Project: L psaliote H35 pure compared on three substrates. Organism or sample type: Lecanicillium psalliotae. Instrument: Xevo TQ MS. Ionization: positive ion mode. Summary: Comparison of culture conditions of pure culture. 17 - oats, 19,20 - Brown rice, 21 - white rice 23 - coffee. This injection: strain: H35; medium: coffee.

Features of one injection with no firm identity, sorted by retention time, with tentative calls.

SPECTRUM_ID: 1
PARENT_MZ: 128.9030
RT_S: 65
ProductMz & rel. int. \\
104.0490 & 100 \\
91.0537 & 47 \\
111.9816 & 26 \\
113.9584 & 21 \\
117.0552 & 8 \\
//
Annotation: No formula scored well. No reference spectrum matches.

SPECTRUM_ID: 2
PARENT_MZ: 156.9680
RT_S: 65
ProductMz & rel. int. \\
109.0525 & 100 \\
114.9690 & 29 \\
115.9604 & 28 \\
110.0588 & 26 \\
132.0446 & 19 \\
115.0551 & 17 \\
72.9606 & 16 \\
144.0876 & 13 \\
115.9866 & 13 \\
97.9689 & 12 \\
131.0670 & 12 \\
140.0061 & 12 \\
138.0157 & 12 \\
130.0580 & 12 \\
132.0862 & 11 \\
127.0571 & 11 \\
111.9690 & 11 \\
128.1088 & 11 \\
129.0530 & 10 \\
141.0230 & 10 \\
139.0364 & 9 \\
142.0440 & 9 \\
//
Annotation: No formula scored well. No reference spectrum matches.

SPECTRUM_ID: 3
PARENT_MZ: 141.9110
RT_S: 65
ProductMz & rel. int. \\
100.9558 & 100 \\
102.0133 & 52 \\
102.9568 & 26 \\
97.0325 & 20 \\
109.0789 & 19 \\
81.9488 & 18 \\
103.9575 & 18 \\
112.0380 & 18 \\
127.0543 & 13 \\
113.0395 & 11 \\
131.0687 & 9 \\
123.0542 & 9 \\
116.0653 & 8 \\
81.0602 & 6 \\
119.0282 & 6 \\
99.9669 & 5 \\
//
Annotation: Likely inorganic or metal-containing ion. This scan alone may not settle the call.

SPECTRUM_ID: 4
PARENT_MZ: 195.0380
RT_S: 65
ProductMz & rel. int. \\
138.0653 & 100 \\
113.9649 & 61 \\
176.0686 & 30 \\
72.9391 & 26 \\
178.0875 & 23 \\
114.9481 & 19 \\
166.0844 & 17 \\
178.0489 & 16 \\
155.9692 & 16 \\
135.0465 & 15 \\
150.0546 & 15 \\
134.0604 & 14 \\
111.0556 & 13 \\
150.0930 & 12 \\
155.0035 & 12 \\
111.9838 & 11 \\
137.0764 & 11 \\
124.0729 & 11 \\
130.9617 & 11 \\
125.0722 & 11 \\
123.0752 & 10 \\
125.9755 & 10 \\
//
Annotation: By mass alone: 111.0556 C5H7N2O+. No formula scored well. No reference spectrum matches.

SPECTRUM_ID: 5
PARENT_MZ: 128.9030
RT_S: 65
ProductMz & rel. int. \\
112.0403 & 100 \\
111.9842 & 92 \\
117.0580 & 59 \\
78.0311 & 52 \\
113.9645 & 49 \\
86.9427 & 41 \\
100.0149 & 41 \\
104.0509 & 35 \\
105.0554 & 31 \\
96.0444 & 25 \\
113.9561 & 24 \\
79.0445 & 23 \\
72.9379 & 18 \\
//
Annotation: No formula scored well. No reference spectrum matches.

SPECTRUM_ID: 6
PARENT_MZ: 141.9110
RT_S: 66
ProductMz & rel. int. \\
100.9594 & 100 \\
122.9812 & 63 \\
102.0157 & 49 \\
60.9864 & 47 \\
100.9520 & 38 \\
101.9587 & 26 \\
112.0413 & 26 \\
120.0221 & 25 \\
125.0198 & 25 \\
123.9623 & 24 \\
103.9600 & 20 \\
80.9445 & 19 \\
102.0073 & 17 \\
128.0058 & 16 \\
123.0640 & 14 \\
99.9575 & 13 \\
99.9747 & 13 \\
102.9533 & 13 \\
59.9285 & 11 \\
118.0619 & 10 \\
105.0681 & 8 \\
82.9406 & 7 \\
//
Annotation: Likely inorganic or metal-containing ion.

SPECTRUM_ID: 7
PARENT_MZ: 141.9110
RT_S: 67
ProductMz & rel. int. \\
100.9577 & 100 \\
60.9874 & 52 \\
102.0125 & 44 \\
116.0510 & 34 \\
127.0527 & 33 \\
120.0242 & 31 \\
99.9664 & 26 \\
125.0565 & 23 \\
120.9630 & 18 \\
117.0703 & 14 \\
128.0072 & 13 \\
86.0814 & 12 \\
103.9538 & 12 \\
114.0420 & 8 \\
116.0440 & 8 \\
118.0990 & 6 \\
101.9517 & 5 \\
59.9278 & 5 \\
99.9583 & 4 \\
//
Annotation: Likely inorganic or metal-containing ion. This scan alone may not settle the call.

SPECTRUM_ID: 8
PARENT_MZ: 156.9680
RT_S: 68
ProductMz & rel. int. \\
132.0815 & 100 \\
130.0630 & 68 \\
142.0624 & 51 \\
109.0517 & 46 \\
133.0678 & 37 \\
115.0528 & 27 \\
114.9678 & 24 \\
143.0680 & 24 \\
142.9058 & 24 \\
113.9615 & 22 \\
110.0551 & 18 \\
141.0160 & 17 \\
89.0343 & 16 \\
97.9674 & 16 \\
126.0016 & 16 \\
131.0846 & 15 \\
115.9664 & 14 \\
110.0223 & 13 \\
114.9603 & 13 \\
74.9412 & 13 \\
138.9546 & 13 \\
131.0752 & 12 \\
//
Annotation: Losses from the precursor: HNCO to 113.9615. No formula scored well. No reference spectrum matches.
